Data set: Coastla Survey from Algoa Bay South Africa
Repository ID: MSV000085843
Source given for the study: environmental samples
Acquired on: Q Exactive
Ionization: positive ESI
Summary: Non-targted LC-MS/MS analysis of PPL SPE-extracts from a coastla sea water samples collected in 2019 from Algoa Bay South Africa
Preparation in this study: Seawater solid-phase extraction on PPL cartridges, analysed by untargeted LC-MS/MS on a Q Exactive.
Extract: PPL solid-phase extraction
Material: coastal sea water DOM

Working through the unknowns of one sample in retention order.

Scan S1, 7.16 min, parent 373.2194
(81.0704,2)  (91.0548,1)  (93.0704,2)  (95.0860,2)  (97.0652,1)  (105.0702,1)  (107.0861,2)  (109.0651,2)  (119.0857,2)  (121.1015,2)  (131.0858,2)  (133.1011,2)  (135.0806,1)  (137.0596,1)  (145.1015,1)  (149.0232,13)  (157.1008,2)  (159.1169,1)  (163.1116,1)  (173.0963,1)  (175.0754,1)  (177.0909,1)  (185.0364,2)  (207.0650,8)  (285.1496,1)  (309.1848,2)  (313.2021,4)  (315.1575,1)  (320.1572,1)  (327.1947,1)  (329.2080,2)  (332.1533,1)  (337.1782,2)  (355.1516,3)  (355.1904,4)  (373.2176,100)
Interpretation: Low-mass fragments fit 159.1169 C12H15+, 149.0232 C8H5O3+, 145.1015 C11H13+, 135.0806 C9H11O+, 133.1011 C10H13+, 131.0858 C10H11+, 121.1015 C9H13+, 119.0857 C9H11+, 109.0651 C7H9O+, 107.0861 C8H11+, 105.0702 C8H9+, 97.0652 C6H9O+, 95.0860 C7H11+, 93.0704 C7H9+, 91.0548 C7H7+, 81.0704 C6H9+. Possible markers: 149.0232 (phthalate). No confident formula. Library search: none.

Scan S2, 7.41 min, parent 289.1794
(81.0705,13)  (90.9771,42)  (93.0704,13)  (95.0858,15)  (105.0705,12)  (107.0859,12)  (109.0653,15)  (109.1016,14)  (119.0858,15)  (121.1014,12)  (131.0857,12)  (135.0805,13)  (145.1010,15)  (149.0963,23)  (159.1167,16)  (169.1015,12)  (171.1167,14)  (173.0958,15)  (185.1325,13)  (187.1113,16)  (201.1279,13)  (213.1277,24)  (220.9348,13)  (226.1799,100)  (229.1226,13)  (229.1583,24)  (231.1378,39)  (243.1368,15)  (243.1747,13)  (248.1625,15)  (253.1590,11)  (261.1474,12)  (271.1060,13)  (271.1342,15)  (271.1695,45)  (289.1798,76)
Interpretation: Composition C18H25O3+; not identified further. (p = 1.00).
Peak assignments: 289.1798 C18H25O3+ (precursor) | 271.1695 C18H23O2+ (H2O lost) | 253.1590 C18H21O+ (2 H2O lost) | 243.1747 C17H23O+ (CH2O2 lost) | 231.1378 C15H19O2+ (C3H6O lost) | 229.1226 C15H17O2+ (C3H8O lost) | 213.1277 C15H17O+ (C3H8O2 lost) | 201.1279 C14H17O+ (C4H8O2 lost) | 187.1113 C13H15O+ | 185.1325 C14H17+ | 173.0958 C12H13O+ | 171.1167 C13H15+ | 169.1015 C13H13+ | 159.1167 C12H15+ | 149.0963 C10H13O+ | 145.1010 C11H13+ | 135.0805 C9H11O+ | 131.0857 C10H11+ | 121.1014 C9H13+ | 119.0858 C9H11+ | 109.1016 C8H13+ | 109.0653 C7H9O+ | 107.0859 C8H11+ | 105.0705 C8H9+ | 95.0858 C7H11+ | 93.0704 C7H9+ | 81.0705 C6H9+

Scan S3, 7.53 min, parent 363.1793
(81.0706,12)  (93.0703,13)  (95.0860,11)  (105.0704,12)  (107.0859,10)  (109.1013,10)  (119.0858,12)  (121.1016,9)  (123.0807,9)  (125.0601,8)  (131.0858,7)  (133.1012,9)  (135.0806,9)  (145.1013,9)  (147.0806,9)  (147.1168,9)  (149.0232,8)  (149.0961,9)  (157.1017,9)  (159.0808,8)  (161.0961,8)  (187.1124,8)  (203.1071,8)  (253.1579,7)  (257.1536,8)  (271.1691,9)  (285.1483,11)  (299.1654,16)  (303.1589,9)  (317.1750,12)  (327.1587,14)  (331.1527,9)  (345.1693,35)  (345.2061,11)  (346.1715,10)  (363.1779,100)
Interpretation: Mass differences fit H2O to 345.1693, 2 H2O to 327.1587, CH2O2 to 317.1750, CH2O2 + H2O to 299.1654. Low-mass fragments fit 161.0961 C11H13O+, 157.1017 C12H13+, 149.0961 C10H13O+, 147.1168 C11H15+, 145.1013 C11H13+, 135.0806 C9H11O+, 133.1012 C10H13+, 131.0858 C10H11+, 125.0601 C7H9O2+, 123.0807 C8H11O+, 121.1016 C9H13+, 119.0858 C9H11+, 109.1013 C8H13+, 107.0859 C8H11+, 105.0704 C8H9+, 95.0860 C7H11+, 93.0703 C7H9+, 81.0706 C6H9+. No confident formula. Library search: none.

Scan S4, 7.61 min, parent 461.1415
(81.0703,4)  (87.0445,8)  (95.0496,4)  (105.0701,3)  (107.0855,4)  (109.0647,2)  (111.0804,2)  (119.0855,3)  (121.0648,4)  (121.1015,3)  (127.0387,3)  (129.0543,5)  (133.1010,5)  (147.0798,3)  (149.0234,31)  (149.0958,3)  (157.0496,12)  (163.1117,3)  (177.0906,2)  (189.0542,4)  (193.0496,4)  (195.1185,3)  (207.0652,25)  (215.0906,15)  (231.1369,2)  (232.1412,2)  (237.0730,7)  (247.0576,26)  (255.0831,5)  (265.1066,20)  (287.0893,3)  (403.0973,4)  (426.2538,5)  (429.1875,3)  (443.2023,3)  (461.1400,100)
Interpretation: Low-mass fragments fit 163.1117 C11H15O+, 149.0234 C8H5O3+, 121.1015 C9H13+, 121.0648 C8H9O+, 119.0855 C9H11+, 111.0804 C7H11O+, 109.0647 C7H9O+, 107.0855 C8H11+, 105.0701 C8H9+, 95.0496 C6H7O+, 87.0445 C4H7O2+, 81.0703 C6H9+. Possible markers: 149.0234 (phthalate). No confident formula. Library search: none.

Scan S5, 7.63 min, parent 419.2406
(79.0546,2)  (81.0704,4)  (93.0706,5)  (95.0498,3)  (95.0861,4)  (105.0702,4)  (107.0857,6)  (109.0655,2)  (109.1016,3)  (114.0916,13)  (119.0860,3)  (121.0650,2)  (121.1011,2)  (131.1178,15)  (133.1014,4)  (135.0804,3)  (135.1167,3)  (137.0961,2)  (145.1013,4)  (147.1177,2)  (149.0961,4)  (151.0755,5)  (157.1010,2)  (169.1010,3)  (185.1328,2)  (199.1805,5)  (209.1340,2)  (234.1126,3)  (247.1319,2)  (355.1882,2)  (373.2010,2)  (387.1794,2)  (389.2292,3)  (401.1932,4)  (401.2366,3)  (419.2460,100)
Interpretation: Mass differences fit C2H6O to 373.2010. Low-mass fragments fit 149.0961 C10H13O+, 147.1177 C11H15+, 145.1013 C11H13+, 137.0961 C9H13O+, 135.1167 C10H15+, 135.0804 C9H11O+, 133.1014 C10H13+, 131.1178 C6H15N2O+, 121.1011 C9H13+, 121.0650 C8H9O+, 119.0860 C9H11+, 114.0916 C6H12NO+, 109.1016 C8H13+, 109.0655 C7H9O+, 107.0857 C8H11+, 105.0702 C8H9+, 95.0861 C7H11+, 95.0498 C6H7O+, 93.0706 C7H9+, 81.0704 C6H9+, 79.0546 C6H7+. No confident formula. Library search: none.

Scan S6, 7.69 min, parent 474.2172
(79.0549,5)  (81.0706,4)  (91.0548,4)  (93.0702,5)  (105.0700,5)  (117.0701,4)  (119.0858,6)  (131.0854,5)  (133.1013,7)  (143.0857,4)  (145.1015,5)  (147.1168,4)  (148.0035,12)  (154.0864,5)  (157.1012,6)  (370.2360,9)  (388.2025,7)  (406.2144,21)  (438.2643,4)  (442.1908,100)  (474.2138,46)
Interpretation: Low-mass fragments fit 157.1012 C12H13+, 154.0864 C8H12NO2+, 145.1015 C11H13+, 133.1013 C10H13+, 119.0858 C9H11+, 105.0700 C8H9+, 93.0702 C7H9+, 79.0549 C6H7+. No confident formula. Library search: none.

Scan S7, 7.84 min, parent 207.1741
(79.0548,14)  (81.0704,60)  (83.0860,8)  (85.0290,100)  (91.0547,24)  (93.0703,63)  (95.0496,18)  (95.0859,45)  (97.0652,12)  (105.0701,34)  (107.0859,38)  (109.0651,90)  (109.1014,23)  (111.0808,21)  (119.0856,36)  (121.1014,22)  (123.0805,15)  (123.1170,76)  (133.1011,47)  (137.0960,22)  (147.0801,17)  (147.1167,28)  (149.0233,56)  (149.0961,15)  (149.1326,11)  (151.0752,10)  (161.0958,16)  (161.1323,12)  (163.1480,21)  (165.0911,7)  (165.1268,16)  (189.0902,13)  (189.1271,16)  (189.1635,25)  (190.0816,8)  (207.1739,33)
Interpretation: Composition C14H23O+; not identified further. (p = 1.00).
Peak assignments: 207.1739 C14H23O+ (precursor) | 189.1635 C14H21+ (H2O lost) | 163.1480 C12H19+ (C2H4O lost) | 161.1323 C12H17+ (C2H6O lost) | 149.1326 C11H17+ (C3H6O lost) | 149.0961 C10H13O+ (C4H10 lost) | 147.1167 C11H15+ (C3H8O lost) | 137.0960 C9H13O+ (C5H10 lost) | 133.1011 C10H13+ (C4H10O lost) | 123.1170 C9H15+ (C5H8O lost) | 123.0805 C8H11O+ (C6H12 lost) | 121.1014 C9H13+ (C5H10O lost) | 119.0856 C9H11+ (C5H12O lost) | 111.0808 C7H11O+ (C7H12 lost) | 109.1014 C8H13+ (C6H10O lost) | 109.0651 C7H9O+ (C7H14 lost) | 107.0859 C8H11+ | 105.0701 C8H9+ | 97.0652 C6H9O+ | 95.0859 C7H11+ | 95.0496 C6H7O+ | 93.0703 C7H9+ | 91.0547 C7H7+ | 83.0860 C6H11+ | 81.0704 C6H9+ | 79.0548 C6H7+

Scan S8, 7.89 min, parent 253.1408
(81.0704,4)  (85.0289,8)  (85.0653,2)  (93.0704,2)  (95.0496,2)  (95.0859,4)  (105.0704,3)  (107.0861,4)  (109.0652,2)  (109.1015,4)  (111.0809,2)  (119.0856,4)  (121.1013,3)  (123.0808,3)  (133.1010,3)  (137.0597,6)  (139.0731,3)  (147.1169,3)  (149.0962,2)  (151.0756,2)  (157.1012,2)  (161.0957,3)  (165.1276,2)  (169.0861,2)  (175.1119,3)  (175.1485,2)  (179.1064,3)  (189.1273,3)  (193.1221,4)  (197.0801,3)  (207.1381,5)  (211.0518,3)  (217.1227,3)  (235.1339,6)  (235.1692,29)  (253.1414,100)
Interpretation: Ion formula probably C12H22NaO4+. This spectrum alone may not be enough to confirm it. (p = 0.74).
Peak assignments: 253.1414 C12H22NaO4+ (precursor) | 193.1221 C12H17O2+ (H5NaO2 lost) | 179.1064 C11H15O2+ (CH7NaO2 lost) | 175.1119 C12H15O+ (H7NaO3 lost) | 169.0861 C9H13O3+ (C3H9NaO lost) | 165.1276 C11H17O+ (CH5NaO3 lost) | 161.0957 C11H13O+ (CH9NaO3 lost) | 157.1012 C12H13+ (H9NaO4 lost) | 151.0756 C9H11O2+ | 149.0962 C10H13O+ | 147.1169 C11H15+ | 139.0731 C6H12NaO2+ | 137.0597 C8H9O2+ | 133.1010 C10H13+ | 123.0808 C8H11O+ | 121.1013 C9H13+ | 119.0856 C9H11+ | 111.0809 C7H11O+ | 109.1015 C8H13+ | 109.0652 C7H9O+ | 107.0861 C8H11+ | 105.0704 C8H9+ | 95.0859 C7H11+ | 95.0496 C6H7O+ | 93.0704 C7H9+ | 85.0653 C5H9O+ | 85.0289 C4H5O2+ | 81.0704 C6H9+

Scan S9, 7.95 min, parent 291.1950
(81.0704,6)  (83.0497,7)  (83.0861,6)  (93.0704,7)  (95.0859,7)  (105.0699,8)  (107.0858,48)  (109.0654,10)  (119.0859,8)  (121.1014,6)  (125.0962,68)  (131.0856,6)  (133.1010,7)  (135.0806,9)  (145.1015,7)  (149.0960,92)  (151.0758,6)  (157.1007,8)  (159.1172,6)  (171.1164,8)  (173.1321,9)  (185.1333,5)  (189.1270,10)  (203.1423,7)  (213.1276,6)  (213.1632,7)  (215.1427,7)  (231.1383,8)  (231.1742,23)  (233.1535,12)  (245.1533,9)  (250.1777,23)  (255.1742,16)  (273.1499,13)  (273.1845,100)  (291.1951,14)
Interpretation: Composition C18H27O3+; not identified further. (p = 1.00).
Peak assignments: 291.1951 C18H27O3+ (precursor) | 255.1742 C18H23O+ (2 H2O lost) | 245.1533 C16H21O2+ (C2H6O lost) | 233.1535 C15H21O2+ (C3H6O lost) | 231.1742 C16H23O+ (C2H4O2 lost) | 231.1383 C15H19O2+ (C3H8O lost) | 215.1427 C15H19O+ (C3H8O2 lost) | 213.1276 C15H17O+ (C3H10O2 lost) | 189.1270 C13H17O+ | 185.1333 C14H17+ | 173.1321 C13H17+ | 171.1164 C13H15+ | 159.1172 C12H15+ | 157.1007 C12H13+ | 151.0758 C9H11O2+ | 149.0960 C10H13O+ | 145.1015 C11H13+ | 135.0806 C9H11O+ | 133.1010 C10H13+ | 131.0856 C10H11+ | 125.0962 C8H13O+ | 121.1014 C9H13+ | 119.0859 C9H11+ | 109.0654 C7H9O+ | 107.0858 C8H11+ | 105.0699 C8H9+ | 95.0859 C7H11+ | 93.0704 C7H9+ | 83.0861 C6H11+ | 83.0497 C5H7O+ | 81.0704 C6H9+

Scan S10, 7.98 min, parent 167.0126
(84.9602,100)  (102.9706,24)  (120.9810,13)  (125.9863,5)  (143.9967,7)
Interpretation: Likely inorganic or metal-containing ion. (p = 0.80)

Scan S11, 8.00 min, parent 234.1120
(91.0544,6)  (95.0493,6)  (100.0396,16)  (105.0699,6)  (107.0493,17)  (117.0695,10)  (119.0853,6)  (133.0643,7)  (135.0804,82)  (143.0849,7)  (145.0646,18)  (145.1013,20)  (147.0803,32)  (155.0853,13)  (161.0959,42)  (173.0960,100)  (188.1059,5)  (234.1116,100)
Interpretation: Low-mass fragments fit 145.1013 C11H13+, 135.0804 C9H11O+, 107.0493 C7H7O+, 105.0699 C8H9+, 100.0396 C4H6NO2+, 95.0493 C6H7O+, 91.0544 C7H7+. No confident formula. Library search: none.

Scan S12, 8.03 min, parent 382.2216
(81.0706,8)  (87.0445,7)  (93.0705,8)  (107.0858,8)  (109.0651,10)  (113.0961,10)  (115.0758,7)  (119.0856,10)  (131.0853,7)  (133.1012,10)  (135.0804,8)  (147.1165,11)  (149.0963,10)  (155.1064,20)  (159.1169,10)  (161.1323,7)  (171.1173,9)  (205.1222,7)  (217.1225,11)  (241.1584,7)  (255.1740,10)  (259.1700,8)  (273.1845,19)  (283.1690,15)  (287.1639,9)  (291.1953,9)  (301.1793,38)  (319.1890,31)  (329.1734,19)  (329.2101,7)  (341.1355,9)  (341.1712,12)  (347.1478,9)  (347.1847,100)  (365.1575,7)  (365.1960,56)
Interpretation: Ion C20H32NO6+, likely [M+NH4]+ of C20H28O6; structure open.

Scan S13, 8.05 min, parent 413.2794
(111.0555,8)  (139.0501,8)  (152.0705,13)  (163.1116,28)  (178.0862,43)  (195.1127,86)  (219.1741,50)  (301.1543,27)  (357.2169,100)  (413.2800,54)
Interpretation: Ion C25H37N2O3+, likely [M+H]+ of C25H36N2O3; structure open. (p = 0.96).
Peak assignments: 413.2800 C25H37N2O3+ (precursor) | 219.1741 C15H23O+ | 195.1127 C10H15N2O2+ | 178.0862 C10H12NO2+ | 163.1116 C11H15O+ | 152.0705 C8H10NO2+ | 139.0501 C6H7N2O2+ | 111.0555 C5H7N2O+

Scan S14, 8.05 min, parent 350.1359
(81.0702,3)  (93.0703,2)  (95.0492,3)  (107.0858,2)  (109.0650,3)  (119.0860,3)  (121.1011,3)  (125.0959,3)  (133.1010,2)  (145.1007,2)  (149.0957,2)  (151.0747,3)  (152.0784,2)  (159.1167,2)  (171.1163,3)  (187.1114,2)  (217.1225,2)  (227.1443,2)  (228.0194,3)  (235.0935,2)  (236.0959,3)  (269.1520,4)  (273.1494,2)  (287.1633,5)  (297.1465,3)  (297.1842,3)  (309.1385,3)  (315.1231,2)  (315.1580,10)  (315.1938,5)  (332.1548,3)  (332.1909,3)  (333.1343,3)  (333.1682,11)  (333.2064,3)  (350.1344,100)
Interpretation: Low-mass fragments fit 159.1167 C12H15+, 133.1010 C10H13+, 125.0959 C8H13O+, 121.1011 C9H13+, 119.0860 C9H11+, 109.0650 C7H9O+, 107.0858 C8H11+, 95.0492 C6H7O+, 93.0703 C7H9+, 81.0702 C6H9+. No confident formula. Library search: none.

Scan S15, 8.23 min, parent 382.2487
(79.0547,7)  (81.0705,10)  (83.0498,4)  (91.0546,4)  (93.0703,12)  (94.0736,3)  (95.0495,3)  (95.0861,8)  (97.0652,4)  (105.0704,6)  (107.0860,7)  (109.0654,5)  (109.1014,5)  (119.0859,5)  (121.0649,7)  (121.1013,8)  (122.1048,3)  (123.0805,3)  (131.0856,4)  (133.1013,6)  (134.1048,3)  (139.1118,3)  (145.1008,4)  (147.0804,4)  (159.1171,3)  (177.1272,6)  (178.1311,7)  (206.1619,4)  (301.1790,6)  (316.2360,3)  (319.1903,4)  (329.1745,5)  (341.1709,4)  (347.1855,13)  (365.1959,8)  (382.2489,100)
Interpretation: Low-mass fragments fit 159.1171 C12H15+, 147.0804 C10H11O+, 139.1118 C9H15O+, 133.1013 C10H13+, 131.0856 C10H11+, 123.0805 C8H11O+, 121.1013 C9H13+, 121.0649 C8H9O+, 119.0859 C9H11+, 109.1014 C8H13+, 109.0654 C7H9O+, 107.0860 C8H11+, 105.0704 C8H9+, 97.0652 C6H9O+, 95.0861 C7H11+, 95.0495 C6H7O+, 93.0703 C7H9+, 91.0546 C7H7+, 83.0498 C5H7O+, 81.0705 C6H9+, 79.0547 C6H7+. Possible markers: 91.0546 (benzyl or tropylium). No confident formula. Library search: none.

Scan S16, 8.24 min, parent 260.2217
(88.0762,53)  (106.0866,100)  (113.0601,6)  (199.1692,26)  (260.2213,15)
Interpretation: Likely N,N-bis(2-hydroxyethyl)decanamide, CCCCCCCCCC(=O)N(CCO)CCO (C14H29NO3, [M+H]+). Likely class: Fatty Acyls. (p = 0.77).
Peak assignments: 260.2213 C14H30NO3+ (precursor) | 199.1692 C12H23O2+ (C2H7NO lost) | 113.0601 C6H9O2+ | 106.0866 C4H12NO2+ (piece *N(CCO)CCO) | 88.0762 C4H10NO+
Ranked candidates for C14H29NO3 [M+H]+: N,N-bis(2-hydroxyethyl)decanamide, CCCCCCCCCC(=O)N(CCO)CCO, p=0.77 | none of these, p=0.23
